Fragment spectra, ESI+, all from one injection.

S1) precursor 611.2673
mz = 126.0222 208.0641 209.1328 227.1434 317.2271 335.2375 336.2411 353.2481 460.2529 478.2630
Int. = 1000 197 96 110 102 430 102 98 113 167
ann = [C2H8NO3S+] [C7H14NO4S+] - [C16H19O+] - - - - - -
Best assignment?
Ion C26H47N2O10S2+, likely [M+NH4]+ of C26H43NO10S2; structure open. Confidence 0.81. Retention 3.0 min.

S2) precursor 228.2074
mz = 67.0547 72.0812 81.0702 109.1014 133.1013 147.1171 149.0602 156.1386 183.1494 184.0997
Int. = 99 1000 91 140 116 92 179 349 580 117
ann = [C5H7+] [C4H10N+] [C6H9+] [C8H13+] - - - [C9H18NO+ (C3H8N2 lost)] [C10H19N2O+ (C2H7N lost)] -
Which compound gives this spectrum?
Tentative composition C12H26N3O+. This scan alone may not settle the call. Confidence 0.90. Retention 3.1 min.

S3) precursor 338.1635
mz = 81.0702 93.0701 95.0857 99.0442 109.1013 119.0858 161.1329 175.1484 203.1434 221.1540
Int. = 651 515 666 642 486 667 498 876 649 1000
ann = [C6H9+] [C7H9+] [C7H11+] [C5H7O2+] [C8H13+] [C9H11+] [C12H17+] [C13H19+] - -
Which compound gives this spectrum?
Tentative composition C14H28NO6S+. The call may need more than this one scan. Confidence 0.58. Retention 3.1 min.
Structure candidates for C14H27NO6S [M+H]+, most likely first: O=C(O)CCCCCCCCCCC(=O)NCCS(=O)(=O)O (in silico), p=10% | other, p=90%

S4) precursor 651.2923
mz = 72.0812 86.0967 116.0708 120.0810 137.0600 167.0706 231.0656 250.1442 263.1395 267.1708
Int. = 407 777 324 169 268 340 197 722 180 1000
ann = [C4H10N+] [C5H12N+] [C5H10NO2+] [C8H10N+] [C8H9O2+] [C9H11O3+] [C13H11O4+] [C14H20NO3+] [C14H19N2O3+] [C14H23N2O3+]
Annotation?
Tentative composition C35H43N2O10+. This ion alone may not settle the call. Confidence 0.58. Retention 3.1 min.

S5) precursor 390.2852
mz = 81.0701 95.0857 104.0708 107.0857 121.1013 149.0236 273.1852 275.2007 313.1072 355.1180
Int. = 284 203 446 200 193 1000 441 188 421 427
ann = [C6H9+] [C7H11+] - [C8H11+] - [C8H5O3+] [C18H25O2+] [C18H27O2+] - -
Annotation?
Tentative composition C20H40NO6+. This scan alone may not settle the call. Confidence 0.87. Retention 3.1 min.

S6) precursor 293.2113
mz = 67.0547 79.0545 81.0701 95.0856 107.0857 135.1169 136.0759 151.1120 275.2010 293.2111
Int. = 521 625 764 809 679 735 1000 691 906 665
ann = [C5H7+] [C6H7+] [C6H9+] [C7H11+] [C8H11+] [C10H15+] - [C10H15O+] [C18H27O2+ (H2O lost)] [C18H29O3+ precursor]
Best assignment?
Ion C18H29O3+, likely [M+H]+ of C18H28O3; structure open. Confidence 0.70. Retention 3.1 min.

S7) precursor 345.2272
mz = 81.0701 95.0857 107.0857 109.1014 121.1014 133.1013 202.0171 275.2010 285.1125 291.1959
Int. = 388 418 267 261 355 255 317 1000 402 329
ann = [C6H9+] [C7H11+] [C8H11+] [C8H13+] - [C10H13+] - - - [C18H27O3+ (3 H2O lost)]
Annotation?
Ion C18H33O6+, likely [M+H]+ of C18H32O6; structure open. Confidence 0.84. Retention 3.1 min.
Structure candidates for C18H32O6 [M+H]+, most likely first: FA 18:2+4O, CCC(O)C1CC(O)C(C=CC(O)CCCCCCCC(=O)O)O1, p=8% | delta14-10-PhytoF, CCC(O)C=CC1OC(C(O)CCCCCCCC(=O)O)CC1O, p=4% | other, p=88%

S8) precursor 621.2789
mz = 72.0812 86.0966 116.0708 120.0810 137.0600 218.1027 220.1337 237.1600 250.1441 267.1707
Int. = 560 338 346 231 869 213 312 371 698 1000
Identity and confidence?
Small ions: 137.0600 C8H9O2+, 120.0810 C8H10N+, 116.0708 C5H10NO2+, 86.0966 C5H12N+, 72.0812 C4H10N+. No confident formula. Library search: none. Retention 3.1 min.

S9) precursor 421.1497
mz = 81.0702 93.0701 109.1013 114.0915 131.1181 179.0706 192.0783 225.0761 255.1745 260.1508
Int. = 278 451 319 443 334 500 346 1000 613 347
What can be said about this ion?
Small ions: 131.1181 C6H15N2O+, 114.0915 C6H12NO+, 109.1013 C8H13+, 93.0701 C7H9+, 81.0702 C6H9+. No confident formula. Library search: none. Retention 3.2 min.

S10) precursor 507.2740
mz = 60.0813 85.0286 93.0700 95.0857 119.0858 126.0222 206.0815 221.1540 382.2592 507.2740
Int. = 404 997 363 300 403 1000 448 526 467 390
ann = [C3H10N+] [C4H5O2+] [C7H9+] [C7H11+] [C9H11+] [C2H8NO3S+] [C11H12NO3+] [C14H21O2+] [C21H36NO5+] [C23H43N2O8S+ precursor]
Best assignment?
Ion C23H43N2O8S+, likely [M+H]+ of C23H42N2O8S; structure open. Confidence 0.76. Retention 3.2 min.
Structure candidates for C23H42N2O8S [M+H]+, most likely first: C[N+](C)(C)CC(CC(=O)[O-])OC(=O)CCCCCCCC=CCCCC(=O)NCCS(=O)(=O)O (in silico), p=11% | other, p=89%

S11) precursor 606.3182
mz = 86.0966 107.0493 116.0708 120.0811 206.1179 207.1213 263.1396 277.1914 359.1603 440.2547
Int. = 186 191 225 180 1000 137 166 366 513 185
ann = [C5H12N+] [C7H7O+] [C5H10NO2+] [C8H10N+] [C12H16NO2+] - [C14H19N2O3+] [C16H25N2O2+] [C19H23N2O5+] [C25H34N3O4+]
What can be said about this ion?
Tentative composition C34H44N3O7+. Confidence 0.62. Retention 3.2 min.
Structure candidates for C34H43N3O7 [M+H]+, most likely first: O=C(CCc1ccc(O)cc1)NCCCCN(CCCNC(=O)CCc1ccc(O)cc1)C(=O)CCc1ccc(O)c(O)c1 (in silico), p=6% | O=C(CCc1ccc(O)c(O)c1)NCCCCN(CCCNC(=O)CCc1ccc(O)cc1)C(=O)CCc1ccc(O)cc1 (in silico), p=4% | other, p=90%

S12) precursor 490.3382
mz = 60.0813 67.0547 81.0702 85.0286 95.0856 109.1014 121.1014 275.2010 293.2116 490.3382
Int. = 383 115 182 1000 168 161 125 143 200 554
ann = [C3H10N+] [C5H7+] [C6H9+] [C4H5O2+] [C7H11+] [C8H13+] - - - [C25H48NO8+ precursor]
What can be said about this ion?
Tentatively the lipid CAR 18:1;O4 (C25H47NO8, [M+H]+). Confidence 0.88. Retention 3.2 min.

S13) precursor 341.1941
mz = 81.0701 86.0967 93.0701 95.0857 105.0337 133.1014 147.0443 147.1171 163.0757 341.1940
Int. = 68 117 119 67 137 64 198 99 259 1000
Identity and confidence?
Small ions: 147.1171 C11H15+, 133.1014 C10H13+, 95.0857 C7H11+, 93.0701 C7H9+, 86.0967 C5H12N+, 81.0701 C6H9+. No confident formula. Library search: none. Retention 3.2 min.

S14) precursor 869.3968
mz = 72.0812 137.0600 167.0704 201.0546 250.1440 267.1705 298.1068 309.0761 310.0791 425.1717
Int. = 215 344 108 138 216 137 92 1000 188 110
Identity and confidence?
Small ions: 137.0600 C8H9O2+, 72.0812 C4H10N+. No confident formula. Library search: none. Retention 3.2 min.

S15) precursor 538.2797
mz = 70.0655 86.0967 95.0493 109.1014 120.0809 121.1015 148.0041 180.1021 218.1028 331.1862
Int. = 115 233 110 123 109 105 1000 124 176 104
ann = [C4H8N+] [C5H12N+] [C6H7O+] [C8H13+] [C8H10N+] - - [C10H14NO2+] [C9H16NO5+] -
Which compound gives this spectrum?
Tentatively Taurocholic acid, CC(CCC(=O)NCCS(=O)(=O)O)C1CCC2C3C(O)CC4CC(O)CCC4(C)C3CC(O)C12C or a related isomer (C26H45NO7S, [M+Na]+). This ion alone may not settle the call. Confidence 0.53. Retention 3.2 min.

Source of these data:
Organism: Mus musculus
Mass spectrometer: Q Exactive
Method: C18 positive mode DDA Q Exactive
Material: feces
Study: Maternal Infant Mouse Antibiotics
Tags: antibiotics, milk
